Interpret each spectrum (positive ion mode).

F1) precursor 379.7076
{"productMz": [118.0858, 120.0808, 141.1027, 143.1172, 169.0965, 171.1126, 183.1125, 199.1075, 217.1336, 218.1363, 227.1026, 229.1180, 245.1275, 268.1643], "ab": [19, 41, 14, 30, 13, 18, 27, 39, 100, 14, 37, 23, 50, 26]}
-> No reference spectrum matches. Formula: undetermined. By mass alone: 118.0858 C5H12NO2+. Eluted at 3.7 min.

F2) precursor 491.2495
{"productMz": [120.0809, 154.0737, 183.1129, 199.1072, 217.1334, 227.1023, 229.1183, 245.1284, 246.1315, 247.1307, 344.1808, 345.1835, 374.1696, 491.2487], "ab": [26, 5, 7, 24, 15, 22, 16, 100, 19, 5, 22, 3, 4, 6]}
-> Ion C24H35N4O7+, likely [M+H]+ of C24H34N4O7; structure open. Class: Carboxylic acids and derivatives. A better scan would help confirm this. Confidence 0.91. Eluted at 3.3 min.
Possible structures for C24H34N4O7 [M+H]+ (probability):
CCC(C)C(NC(=O)C(N)CC(=O)O)C(=O)N1CCCC1C(=O)NC(Cc1ccccc1)C(=O)O 0.12
CC(C)C(NC(=O)C(N)CCC(=O)O)C(=O)N1CCCC1C(=O)NC(Cc1ccccc1)C(=O)O (in silico) 0.11
something else 0.77

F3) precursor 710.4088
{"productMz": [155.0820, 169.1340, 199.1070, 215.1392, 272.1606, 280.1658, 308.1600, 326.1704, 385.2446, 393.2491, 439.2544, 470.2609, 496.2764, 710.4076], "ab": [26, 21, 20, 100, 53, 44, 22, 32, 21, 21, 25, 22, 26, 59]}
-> Fragment formulas: 280.1658 C14H22N3O3+, 215.1392 C10H19N2O3+, 155.0820 C7H11N2O2+. Tentatively CC(C)CC(NC(=O)C(NC(=O)C1CCCN1C(=O)C(N)CCC(=O)O)C(C)C)C(=O)NCC(=O)N1CCCC1C(=O)NC(C(=O)O)C(C)C or a related isomer (C33H55N7O10, [M+H]+). Class: Polypeptides. Confidence 0.65. Eluted at 3.4 min.
Possible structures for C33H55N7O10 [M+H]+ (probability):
CC(C)CC(NC(=O)C(NC(=O)C1CCCN1C(=O)C(N)CCC(=O)O)C(C)C)C(=O)NCC(=O)N1CCCC1C(=O)NC(C(=O)O)C(C)C 0.65
something else 0.35

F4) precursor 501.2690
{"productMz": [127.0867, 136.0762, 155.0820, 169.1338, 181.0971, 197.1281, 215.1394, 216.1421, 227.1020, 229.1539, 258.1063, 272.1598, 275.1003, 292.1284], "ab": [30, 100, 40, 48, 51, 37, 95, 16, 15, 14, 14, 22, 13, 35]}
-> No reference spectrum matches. Formula: undetermined. Eluted at 3.6 min.

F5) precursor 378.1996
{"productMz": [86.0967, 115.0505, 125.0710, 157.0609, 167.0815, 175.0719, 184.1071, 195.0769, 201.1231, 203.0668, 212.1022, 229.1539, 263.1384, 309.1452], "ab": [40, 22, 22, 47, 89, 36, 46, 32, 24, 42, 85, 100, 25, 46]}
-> Likely magnesium adduct ion: MgC18H30N2O5+. Confidence 0.60. Eluted at 3.3 min.

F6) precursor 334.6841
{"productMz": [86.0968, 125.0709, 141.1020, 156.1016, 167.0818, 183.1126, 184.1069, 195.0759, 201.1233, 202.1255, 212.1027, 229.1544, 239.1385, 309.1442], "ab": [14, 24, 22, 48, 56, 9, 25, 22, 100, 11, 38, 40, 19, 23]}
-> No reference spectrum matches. Formula: undetermined. By mass alone: 86.0968 C5H12N+. Eluted at 3.3 min.

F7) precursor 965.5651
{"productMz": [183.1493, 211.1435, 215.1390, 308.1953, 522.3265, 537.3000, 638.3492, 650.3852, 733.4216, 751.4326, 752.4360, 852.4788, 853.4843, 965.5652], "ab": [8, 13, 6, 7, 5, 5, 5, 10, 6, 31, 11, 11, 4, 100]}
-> Ion C45H77N10O13+, likely [M+H]+ of C45H76N10O13; structure open. Class: Polypeptides. Confidence 0.85. Eluted at 3.5 min.
Possible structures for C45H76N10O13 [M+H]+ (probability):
CCC(C)C(N)C(=O)N1CCCC1C(=O)N1CCCC1C(=O)NC(CC(C)C)C(=O)NC(C(=O)NC(CCC(N)=O)C(=O)NC(C(=O)N1CCCC1C(=O)NC(C(=O)O)C(C)C)C(C)O)C(C)O 0.51
something else 0.49

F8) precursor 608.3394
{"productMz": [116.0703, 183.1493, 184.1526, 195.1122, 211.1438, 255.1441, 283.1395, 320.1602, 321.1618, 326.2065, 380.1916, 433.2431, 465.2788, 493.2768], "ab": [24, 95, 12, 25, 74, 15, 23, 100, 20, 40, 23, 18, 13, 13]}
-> Assigned ions: 211.1438 C11H19N2O2+, 183.1493 C10H19N2O+. Ion C28H46N7O8+, likely [M+H]+ of C28H45N7O8; structure open. Confidence 0.86. Eluted at 3.5 min.

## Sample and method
Source given for the study: environmental samples
Acquired on: maXis
Preparation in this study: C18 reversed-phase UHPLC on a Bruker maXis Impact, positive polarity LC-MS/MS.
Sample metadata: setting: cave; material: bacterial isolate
Study: Cave Bacteria Metabolic Profiling
